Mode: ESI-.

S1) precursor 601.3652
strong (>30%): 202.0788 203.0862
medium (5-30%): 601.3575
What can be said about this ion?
Formula candidates: C37H49N2O5- (79% of fragment height). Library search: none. RT = 9.1 min Energy setting: 30.

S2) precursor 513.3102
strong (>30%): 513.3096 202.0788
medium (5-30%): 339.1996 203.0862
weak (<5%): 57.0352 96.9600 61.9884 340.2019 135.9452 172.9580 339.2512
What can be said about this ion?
Formula candidates: C25H45N4O5S- (74% of fragment height). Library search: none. RT = 9.2 min Energy setting: 30.

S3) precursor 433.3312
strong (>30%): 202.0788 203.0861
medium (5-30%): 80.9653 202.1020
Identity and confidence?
Formula candidates: C27H45O4- (65% of fragment height). If right, neutral C27H46O4, [M-H]-. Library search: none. The spectrum may be mixed. RT = 9.2 min Energy setting: 30.

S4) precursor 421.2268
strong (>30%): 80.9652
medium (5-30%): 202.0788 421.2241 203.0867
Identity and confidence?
[M-H]- of C20H38O7S; probably Docusate, CCCCC(CC)COC(=O)CC(C(=O)OCC(CC)CCCC)S(=O)(=O)O or a near isomer. Estimated probability 0.81. RT = 9.1 min Energy setting: 30.
Assigned peaks: 80.9652 HO3S-; 421.2241 precursor
Possible structures for C20H38O7S [M-H]- (probability): Docusate, CCCCC(CC)COC(=O)CC(C(=O)OCC(CC)CCCC)S(=O)(=O)O (0.29); 1,4-dioctoxy-1,4-dioxobutane-2-sulfonic acid, CCCCCCCCOC(=O)CC(C(=O)OCCCCCCCC)S(=O)(=O)O (0.06); 1,4-di(octan-4-yloxy)-1,4-dioxobutane-2-sulfonic acid, CCCCC(CCC)OC(=O)CC(C(=O)OC(CCC)CCCC)S(=O)(=O)O (0.05); 2,3-bis(2-ethylhexyl)-2-sulfobutanedioic acid, CCCCC(CC)CC(C(=O)O)C(CC(CC)CCCC)(C(=O)O)S(=O)(=O)O (0.04); 1,4-di(octan-3-yloxy)-1,4-dioxobutane-2-sulfonic acid, CCCCCC(CC)OC(=O)CC(C(=O)OC(CC)CCCCC)S(=O)(=O)O (0.04); none of these (0.52)

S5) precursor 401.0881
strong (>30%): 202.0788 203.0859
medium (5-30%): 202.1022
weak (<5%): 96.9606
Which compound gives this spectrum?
No formula scored well. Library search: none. The spectrum may be mixed. RT = 9.2 min Energy setting: 30.

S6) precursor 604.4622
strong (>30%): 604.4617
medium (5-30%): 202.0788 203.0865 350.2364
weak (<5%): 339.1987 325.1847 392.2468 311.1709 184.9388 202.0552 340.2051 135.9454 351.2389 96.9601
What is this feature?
C33H66NO6S-; most likely C33H67NO6S as [M-H]-. No structure assigned. RT = 9.2 min Energy setting: 30.

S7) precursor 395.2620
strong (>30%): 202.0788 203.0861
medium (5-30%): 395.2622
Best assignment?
Formula candidates: C23H39O3S- (87% of fragment height). If right, neutral C23H40O3S, [M-H]-. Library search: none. The spectrum may be mixed. RT = 9.2 min Energy setting: 30.

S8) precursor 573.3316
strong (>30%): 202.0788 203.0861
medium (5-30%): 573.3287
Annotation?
Formula candidates: C26H53O11S- (84% of fragment height). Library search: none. RT = 9.1 min Energy setting: 30.

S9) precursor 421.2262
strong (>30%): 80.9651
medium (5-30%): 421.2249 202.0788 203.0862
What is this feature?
[M-H]- of C20H38O7S; probably Docusate, CCCCC(CC)COC(=O)CC(C(=O)OCC(CC)CCCC)S(=O)(=O)O or a near isomer. Estimated probability 0.81. RT = 9.2 min Energy setting: 30.
Assigned peaks: 80.9651 HO3S-; 421.2249 precursor
Possible structures for C20H38O7S [M-H]- (probability): Docusate, CCCCC(CC)COC(=O)CC(C(=O)OCC(CC)CCCC)S(=O)(=O)O (0.29); 1,4-dioctoxy-1,4-dioxobutane-2-sulfonic acid, CCCCCCCCOC(=O)CC(C(=O)OCCCCCCCC)S(=O)(=O)O (0.06); 1,4-di(octan-4-yloxy)-1,4-dioxobutane-2-sulfonic acid, CCCCC(CCC)OC(=O)CC(C(=O)OC(CCC)CCCC)S(=O)(=O)O (0.05); 2,3-bis(2-ethylhexyl)-2-sulfobutanedioic acid, CCCCC(CC)CC(C(=O)O)C(CC(CC)CCCC)(C(=O)O)S(=O)(=O)O (0.04); 1,4-di(octan-3-yloxy)-1,4-dioxobutane-2-sulfonic acid, CCCCCC(CC)OC(=O)CC(C(=O)OC(CC)CCCCC)S(=O)(=O)O (0.04); none of these (0.52)

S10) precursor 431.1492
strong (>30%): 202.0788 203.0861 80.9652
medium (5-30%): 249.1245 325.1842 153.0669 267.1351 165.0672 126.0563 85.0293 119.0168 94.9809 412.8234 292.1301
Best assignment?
Formula candidates: C18H27N2O8S- (86% of fragment height). If right, neutral C18H28N2O8S, [M-H]-. Under C18H27N2O8S-: fragment formulas: 267.1351 C13H19N2O4-, 249.1245 C13H17N2O3-, 165.0672 C8H9N2O2-, 153.0669 C7H9N2O2-, 126.0563 C6H8NO2-, 119.0168 C4H7O2S-, 94.9809 CH3O3S-, 85.0293 C4H5O2-, 80.9652 HO3S-. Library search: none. RT = 9.2 min Energy setting: 30.

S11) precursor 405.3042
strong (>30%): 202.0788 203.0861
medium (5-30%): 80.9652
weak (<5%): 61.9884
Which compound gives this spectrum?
Formula candidates: C22H45O4S- (70% of fragment height). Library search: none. The spectrum may be mixed. RT = 9.1 min Energy setting: 30.

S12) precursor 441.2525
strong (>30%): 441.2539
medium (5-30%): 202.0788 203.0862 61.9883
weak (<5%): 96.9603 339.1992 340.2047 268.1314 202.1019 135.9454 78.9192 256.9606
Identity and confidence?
Formula candidates: C22H38N2O5P- (62% of fragment height). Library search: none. RT = 9.2 min Energy setting: 30.

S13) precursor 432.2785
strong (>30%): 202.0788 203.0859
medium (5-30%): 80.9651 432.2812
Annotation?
Formula candidates: C22H42NO5S- (81% of fragment height). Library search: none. RT = 9.2 min Energy setting: 30.

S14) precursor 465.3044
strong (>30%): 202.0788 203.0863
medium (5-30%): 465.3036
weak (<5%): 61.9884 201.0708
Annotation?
Best ion formula, uncertain: C27H45O4S-. RT = 9.1 min Energy setting: 30.

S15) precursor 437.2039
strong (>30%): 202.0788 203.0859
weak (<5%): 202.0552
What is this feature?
Formula candidates: C20H29N4O7- (85% of fragment height). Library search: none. The spectrum may be mixed. RT = 9.2 min Energy setting: 30.

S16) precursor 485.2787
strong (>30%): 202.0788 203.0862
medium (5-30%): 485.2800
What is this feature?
Formula candidates: C22H45O9S- (67% of fragment height). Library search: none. The spectrum may be mixed. RT = 9.1 min Energy setting: 30.

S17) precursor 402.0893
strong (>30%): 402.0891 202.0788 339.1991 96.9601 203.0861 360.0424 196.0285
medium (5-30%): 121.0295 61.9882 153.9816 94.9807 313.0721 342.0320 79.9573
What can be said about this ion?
Losses from the precursor: C3H6 to 360.0424. No formula scored well. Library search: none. RT = 9.2 min Energy setting: 30.

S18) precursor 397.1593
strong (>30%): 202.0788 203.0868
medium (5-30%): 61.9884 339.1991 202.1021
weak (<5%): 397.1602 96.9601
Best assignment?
Formula candidates: C22H25N2O3S- (67% of fragment height). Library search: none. The spectrum may be mixed. RT = 9.2 min Energy setting: 30.

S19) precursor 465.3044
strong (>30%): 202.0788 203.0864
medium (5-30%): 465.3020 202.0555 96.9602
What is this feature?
Best ion formula, uncertain: C27H45O4S-. RT = 9.2 min Energy setting: 30.

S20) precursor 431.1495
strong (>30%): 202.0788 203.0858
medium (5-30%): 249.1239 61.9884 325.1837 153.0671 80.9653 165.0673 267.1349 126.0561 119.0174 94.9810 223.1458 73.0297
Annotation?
Formula candidates: C18H27N2O8S- (84% of fragment height). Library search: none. RT = 9.1 min Energy setting: 30.

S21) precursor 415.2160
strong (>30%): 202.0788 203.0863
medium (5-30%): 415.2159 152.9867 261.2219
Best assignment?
Formula candidates: C21H35O6S- (94% of fragment height). If right, neutral C21H36O6S, [M-H]-. Under C21H35O6S-: peaks explained: 261.2219 C18H29O-, 152.9867 C3H5O5S-. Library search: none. RT = 9.2 min Energy setting: 30.

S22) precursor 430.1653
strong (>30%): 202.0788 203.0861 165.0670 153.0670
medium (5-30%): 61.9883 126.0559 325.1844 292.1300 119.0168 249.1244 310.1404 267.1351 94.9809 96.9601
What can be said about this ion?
Formula candidates: C18H28N3O7S- (97% of fragment height). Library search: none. RT = 9.1 min Energy setting: 30.

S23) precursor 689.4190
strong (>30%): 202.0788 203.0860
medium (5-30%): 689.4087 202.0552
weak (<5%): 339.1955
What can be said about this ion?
Formula candidates: C39H62O8P- (100% of fragment height). If right, neutral C39H63O8P, [M-H]-. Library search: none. RT = 9.2 min Energy setting: 30.

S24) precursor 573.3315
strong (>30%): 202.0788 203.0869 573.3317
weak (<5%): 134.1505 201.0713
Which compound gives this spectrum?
Formula candidates: C26H53O11S- (72% of fragment height). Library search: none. RT = 9.2 min Energy setting: 30.

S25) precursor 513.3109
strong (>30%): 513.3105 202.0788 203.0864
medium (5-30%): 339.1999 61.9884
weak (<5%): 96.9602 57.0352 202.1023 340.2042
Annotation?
Formula candidates: C25H45N4O5S- (82% of fragment height). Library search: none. RT = 9.1 min Energy setting: 30.

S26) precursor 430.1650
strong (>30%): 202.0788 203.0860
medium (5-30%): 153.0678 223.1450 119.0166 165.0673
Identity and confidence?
Formula candidates: C18H28N3O7S- (90% of fragment height). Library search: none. RT = 9.2 min Energy setting: 30.

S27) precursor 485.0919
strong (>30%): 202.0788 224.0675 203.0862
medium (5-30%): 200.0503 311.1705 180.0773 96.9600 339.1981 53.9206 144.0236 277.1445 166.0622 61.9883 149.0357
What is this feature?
Formula candidates: C25H17N4O5S- (78% of fragment height). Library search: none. The spectrum may be mixed. RT = 9.2 min Energy setting: 30.

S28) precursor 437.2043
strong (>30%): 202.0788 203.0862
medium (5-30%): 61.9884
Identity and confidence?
Formula candidates: C20H29N4O7- (79% of fragment height). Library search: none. The spectrum may be mixed. RT = 9.1 min Energy setting: 30.

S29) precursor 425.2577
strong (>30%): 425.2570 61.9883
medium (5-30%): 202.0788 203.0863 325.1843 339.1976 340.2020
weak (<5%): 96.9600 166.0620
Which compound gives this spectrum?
Formula candidates: C22H38N2O4P- (68% of fragment height). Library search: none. RT = 9.2 min Energy setting: 30.

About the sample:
Mass spectrometer: Thermo Orbitrap Exploris 120
Study design: Untargeted metabolomics of wild-type and CRISPR TIGAR-knockout HT-29 Cl.16E goblet-like colon cells grown in bicarbonate-free DMEM with dialyzed serum. The design compares knockout with wild type, three biological replicates each, to see effects on the pentose phosphate pathway.
Preparation in this study: Cells scraped in cold 80% methanol, sonicated, dried under nitrogen, reconstituted; HILIC (BEH Amide) negative-mode Orbitrap Exploris 120, m/z 70-1050, MS2 HCD; pooled QC injected every 10 runs.
This injection: run type: pooled QC; chromatography: HILIC; ACQUITY UPLC BEH Amide (150 x 2.1 mm, 1.7 μm); material: Tumor cells
Data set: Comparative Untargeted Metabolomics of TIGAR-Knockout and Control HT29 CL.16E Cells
